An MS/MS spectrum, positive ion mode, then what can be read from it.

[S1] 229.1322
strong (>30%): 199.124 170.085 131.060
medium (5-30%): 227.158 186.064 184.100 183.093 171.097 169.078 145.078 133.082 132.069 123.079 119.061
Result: Tentative composition C14H17N2O+. RT = 3.4 min.
Assigned peaks: 199.124 C13H15N2+ loss of CH2O; 183.093 C12H11N2+ loss of C2H6O; 123.079 C8H11O+; 119.061 C7H7N2+

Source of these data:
Acquired on: impact
Study design: Marine sea surface water and sea spray aerosol samples were collected over a period of weeks in a mesocosm-type study (CAICE). Surface water was extracted on C18 or carbon (CARB) solid-phase filters and compared with aerosol samples by LC-MS.
Material: sea spray aerosol
Method: injection 10 uL
Extract: aerosol headspace collection
Dataset: CAICE CARB C18 Aerosol Headspace Samples Maxis Impact LCMS Runs
